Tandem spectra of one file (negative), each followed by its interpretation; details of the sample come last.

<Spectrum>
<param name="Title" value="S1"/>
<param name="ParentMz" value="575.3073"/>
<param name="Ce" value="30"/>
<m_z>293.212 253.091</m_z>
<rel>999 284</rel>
<ion>"C18H29O3-" ""</ion>
</Spectrum>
Tentatively the lipid MGMG 18:3;O (C27H46O10, [M+HCOO]-). Confidence 0.71. Retention 314 s.

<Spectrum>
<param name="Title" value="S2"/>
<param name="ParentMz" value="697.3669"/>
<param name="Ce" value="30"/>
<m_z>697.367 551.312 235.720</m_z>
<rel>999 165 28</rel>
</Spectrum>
Best ion formula, uncertain: C32H57O16-. This scan alone may not settle the call. Retention 310 s.

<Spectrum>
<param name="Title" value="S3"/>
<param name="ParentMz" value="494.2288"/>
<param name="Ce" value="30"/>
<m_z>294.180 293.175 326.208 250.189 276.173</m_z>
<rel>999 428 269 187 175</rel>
<ion>"C13H23F3N3O-" "C17H25O4-" "C16H28N3O4-" "" ""</ion>
</Spectrum>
Best ion formula, uncertain: C25H31F3N3O4-. This scan alone may not settle the call. Confidence 0.72. Retention 323 s.

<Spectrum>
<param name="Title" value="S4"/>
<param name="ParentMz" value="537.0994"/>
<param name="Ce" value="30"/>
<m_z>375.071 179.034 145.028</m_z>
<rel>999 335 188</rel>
<ion>"" "" "C7H6NaO2-"</ion>
</Spectrum>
Tentatively 3,4-di-O-caffeoylquinic acid, O=C(C=Cc1ccc(O)c(O)c1)OC1CC(O)(C(=O)O)CC(O)C1OC(=O)C=Cc1ccc(O)c(O)c1 (C25H24O12, [M+Na-2H]-). Another ion of the same compound would help confirm this. Confidence 0.56. Retention 326 s.

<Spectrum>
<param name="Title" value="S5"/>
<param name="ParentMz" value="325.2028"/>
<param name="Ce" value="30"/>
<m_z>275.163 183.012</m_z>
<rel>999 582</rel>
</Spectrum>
Ion formula C18H29O5-; adduct and structure open. This scan alone may not settle the call. Retention 331 s.

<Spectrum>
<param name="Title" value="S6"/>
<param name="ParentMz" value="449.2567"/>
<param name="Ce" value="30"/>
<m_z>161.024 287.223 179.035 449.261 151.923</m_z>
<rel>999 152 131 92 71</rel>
<ion>"C9H5O3-" "C16H31O4-" "C9H7O4-" "" ""</ion>
</Spectrum>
Likely formula C25H38O7 ([M-H]-, ion C25H37O7-). Confidence 0.80. Retention 335 s.
Ranked candidates for C25H38O7 [M-H]-: O=C(O)CCCCCCCCC(CCCCCCO)OC(=O)C=Cc1ccc(O)c(O)c1 (in silico) (0.11); none of these (0.89)

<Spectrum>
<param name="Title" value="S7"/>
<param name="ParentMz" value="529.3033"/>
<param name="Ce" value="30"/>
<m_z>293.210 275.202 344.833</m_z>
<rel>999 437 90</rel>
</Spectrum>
Ion formula C27H45O10-; adduct and structure open. Another ion of the same compound would help confirm this. Retention 326 s.

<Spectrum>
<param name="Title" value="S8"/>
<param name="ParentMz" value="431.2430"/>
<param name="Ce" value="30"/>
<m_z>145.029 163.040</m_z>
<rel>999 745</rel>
<ion>"C9H5O2-" "C9H7O3-"</ion>
</Spectrum>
Ion formula C25H35O6-; adduct and structure open. This scan alone may not settle the call. Confidence 0.97. Retention 345 s.

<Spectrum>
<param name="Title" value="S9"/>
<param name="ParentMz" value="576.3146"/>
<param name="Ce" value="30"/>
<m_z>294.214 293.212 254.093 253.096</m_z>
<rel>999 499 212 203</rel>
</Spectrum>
Ion formula C28H47O12-; adduct and structure open. The selected precursor is its M+1 isotope peak. Retention 327 s.

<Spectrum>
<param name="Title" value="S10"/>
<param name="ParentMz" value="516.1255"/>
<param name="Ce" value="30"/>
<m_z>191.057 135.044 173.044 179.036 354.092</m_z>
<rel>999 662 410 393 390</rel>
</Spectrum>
Best ion formula, uncertain: C25H23O12-. The selected precursor is its M+1 isotope peak. Retention 345 s.

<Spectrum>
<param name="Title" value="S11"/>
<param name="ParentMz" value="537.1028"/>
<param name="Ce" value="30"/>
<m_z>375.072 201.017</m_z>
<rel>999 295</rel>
<ion>"C18H15O9-" "C9H6NaO4-"</ion>
</Spectrum>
Likely 3,4-di-O-caffeoylquinic acid, O=C(C=Cc1ccc(O)c(O)c1)OC1CC(O)(C(=O)O)CC(O)C1OC(=O)C=Cc1ccc(O)c(O)c1 (C25H24O12, [M+Na-2H]-). Class: Organooxygen compounds. Another ion of the same compound would help confirm this. Confidence 0.74. Retention 344 s.

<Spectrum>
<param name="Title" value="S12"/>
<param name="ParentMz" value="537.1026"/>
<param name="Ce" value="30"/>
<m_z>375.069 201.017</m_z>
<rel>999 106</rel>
<ion>"C16H16NaO9-" "C9H6NaO4-"</ion>
</Spectrum>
Likely 3,4-di-O-caffeoylquinic acid, O=C(C=Cc1ccc(O)c(O)c1)OC1CC(O)(C(=O)O)CC(O)C1OC(=O)C=Cc1ccc(O)c(O)c1 (C25H24O12, [M+Na-2H]-). Class: Organooxygen compounds. Another ion of the same compound would help confirm this. Confidence 0.74. Retention 333 s.

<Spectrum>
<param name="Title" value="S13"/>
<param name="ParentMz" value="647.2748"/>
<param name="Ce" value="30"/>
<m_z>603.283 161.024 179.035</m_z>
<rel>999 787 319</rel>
<ion>"C32H43O11-" "C9H5O3-" "C9H7O4-"</ion>
</Spectrum>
Likely formula C33H44O13 ([M-H]-, ion C33H43O13-). Confidence 0.97. Retention 328 s.

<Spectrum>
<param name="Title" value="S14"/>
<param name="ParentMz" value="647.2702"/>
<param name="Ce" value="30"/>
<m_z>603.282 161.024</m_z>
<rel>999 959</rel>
<ion>"C32H43O11-" "C9H5O3-"</ion>
</Spectrum>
Likely formula C33H44O13 ([M-H]-, ion C33H43O13-). Confidence 0.97. Retention 329 s.

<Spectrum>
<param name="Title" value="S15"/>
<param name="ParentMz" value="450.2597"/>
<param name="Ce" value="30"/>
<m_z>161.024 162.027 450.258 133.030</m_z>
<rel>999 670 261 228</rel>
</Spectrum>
Likely formula C25H38O7 ([M-H]-, ion C25H37O7-). The selected precursor is its M+1 isotope peak. Confidence 0.72. Retention 332 s.

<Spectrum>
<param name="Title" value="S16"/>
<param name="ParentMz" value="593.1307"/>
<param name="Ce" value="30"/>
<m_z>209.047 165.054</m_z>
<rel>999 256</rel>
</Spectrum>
Ion formula C30H25O13-; adduct and structure open. This scan alone may not settle the call. Retention 312 s.

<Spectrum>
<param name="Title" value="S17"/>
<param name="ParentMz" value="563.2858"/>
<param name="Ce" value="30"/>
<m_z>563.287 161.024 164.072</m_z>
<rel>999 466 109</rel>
<ion>"C30H43O10- precursor" "C9H5O3-" ""</ion>
</Spectrum>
Best ion formula, uncertain: C30H43O10-. This scan alone may not settle the call. Confidence 0.86. Retention 314 s.

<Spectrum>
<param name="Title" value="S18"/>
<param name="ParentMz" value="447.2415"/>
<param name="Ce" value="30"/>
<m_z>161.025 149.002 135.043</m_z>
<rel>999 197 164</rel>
<ion>"C9H5O3-" "" ""</ion>
</Spectrum>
Likely formula C25H36O7 ([M-H]-, ion C25H35O7-). This scan alone may not settle the call. Confidence 0.91. The spectrum may be mixed. Retention 335 s.

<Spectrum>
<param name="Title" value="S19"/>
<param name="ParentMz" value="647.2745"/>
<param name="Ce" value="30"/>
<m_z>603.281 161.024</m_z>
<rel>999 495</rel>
<ion>"C32H43O11-" "C9H5O3-"</ion>
</Spectrum>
Ion formula C33H43O13-; adduct and structure open. Confidence 0.98. Retention 312 s.

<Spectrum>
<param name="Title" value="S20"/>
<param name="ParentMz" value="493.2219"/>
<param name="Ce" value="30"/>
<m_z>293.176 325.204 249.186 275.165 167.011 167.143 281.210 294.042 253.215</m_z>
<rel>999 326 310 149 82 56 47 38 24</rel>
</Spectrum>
No formula scored well. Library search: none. Retention 324 s.

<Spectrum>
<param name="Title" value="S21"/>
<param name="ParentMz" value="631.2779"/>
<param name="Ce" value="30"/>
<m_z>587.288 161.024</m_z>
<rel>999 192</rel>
<ion>"C32H43O10-" "C9H5O3-"</ion>
</Spectrum>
Best ion formula, uncertain: C33H43O12-. Confidence 0.67. Retention 342 s.

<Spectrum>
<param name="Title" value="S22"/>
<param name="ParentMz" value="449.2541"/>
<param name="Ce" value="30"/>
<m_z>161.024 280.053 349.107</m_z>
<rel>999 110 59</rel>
<ion>"C9H5O3-" "" ""</ion>
</Spectrum>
Likely formula C25H38O7 ([M-H]-, ion C25H37O7-). This scan alone may not settle the call. Confidence 0.75. Retention 327 s.

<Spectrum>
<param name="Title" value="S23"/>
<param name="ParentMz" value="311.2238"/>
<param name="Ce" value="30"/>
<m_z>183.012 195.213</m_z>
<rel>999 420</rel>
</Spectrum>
Ion formula C18H31O4-; adduct and structure open. This scan alone may not settle the call. Much of the strong signal is not assigned to this ion. Retention 340 s.

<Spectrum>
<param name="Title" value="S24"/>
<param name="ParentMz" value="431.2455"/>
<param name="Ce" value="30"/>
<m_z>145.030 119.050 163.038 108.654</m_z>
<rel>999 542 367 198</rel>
<ion>"C9H5O2-" "C8H7O-" "" ""</ion>
</Spectrum>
Best ion formula, uncertain: C25H35O6-. Confidence 0.54. Retention 345 s.

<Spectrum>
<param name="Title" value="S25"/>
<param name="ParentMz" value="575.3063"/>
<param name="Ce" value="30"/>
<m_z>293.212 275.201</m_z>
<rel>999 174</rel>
<ion>"C18H29O3-" "C18H27O2-"</ion>
</Spectrum>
Ion formula C28H47O12-; adduct and structure open. Class: Fatty Acyls. Confidence 0.99. Retention 331 s.

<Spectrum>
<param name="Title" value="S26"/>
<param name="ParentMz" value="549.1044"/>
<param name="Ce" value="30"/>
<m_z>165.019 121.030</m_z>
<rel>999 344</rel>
<ion>"C8H5O4-" "C7H5O2-"</ion>
</Spectrum>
Likely formula C28H22O12 ([M-H]-, ion C28H21O12-). Confidence 0.91. Retention 316 s.
Ranked candidates for C28H22O12 [M-H]-: O=C(O)c1ccc(C(=O)OCCOC(=O)c2ccc(C(=O)OCCOC(=O)c3ccc(C(=O)O)cc3)cc2)cc1 (0.38); none of these (0.62)

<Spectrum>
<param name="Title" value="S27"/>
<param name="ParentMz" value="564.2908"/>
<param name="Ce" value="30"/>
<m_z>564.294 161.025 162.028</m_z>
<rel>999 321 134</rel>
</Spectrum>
Best ion formula, uncertain: C30H43O10-. The selected precursor is its M+1 isotope peak. Confidence 0.86. Retention 316 s.

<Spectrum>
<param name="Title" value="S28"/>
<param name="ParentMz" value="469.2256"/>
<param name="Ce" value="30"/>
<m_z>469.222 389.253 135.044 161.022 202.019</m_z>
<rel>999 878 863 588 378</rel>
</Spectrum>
Best ion formula, uncertain: C27H33O7-. This scan alone may not settle the call. Retention 329 s.

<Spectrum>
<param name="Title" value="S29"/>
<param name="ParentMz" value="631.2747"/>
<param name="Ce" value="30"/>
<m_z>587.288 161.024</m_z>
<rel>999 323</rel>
<ion>"C32H43O10-" "C9H5O3-"</ion>
</Spectrum>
Best ion formula, uncertain: C33H43O12-. Confidence 0.67. Retention 334 s.

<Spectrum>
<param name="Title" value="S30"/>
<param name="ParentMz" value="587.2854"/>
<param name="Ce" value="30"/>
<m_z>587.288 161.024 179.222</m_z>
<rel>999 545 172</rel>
<ion>"C32H43O10- precursor" "C9H5O3-" ""</ion>
</Spectrum>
Best ion formula, uncertain: C32H43O10-. This scan alone may not settle the call. Confidence 0.88. Retention 342 s.

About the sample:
Species: Ipomoea batatas
MS platform: Shimadzu LCMS-9030
Method: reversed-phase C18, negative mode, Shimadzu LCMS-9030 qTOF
Material: leaves
Strain: Blesbok
Extract: 80% methanol
This injection: sample source: leaves Biological Replication; chromatography: Reversed phase; Shim pack Velox C18 (100 x 2.1 mm, 2.7 um)
Data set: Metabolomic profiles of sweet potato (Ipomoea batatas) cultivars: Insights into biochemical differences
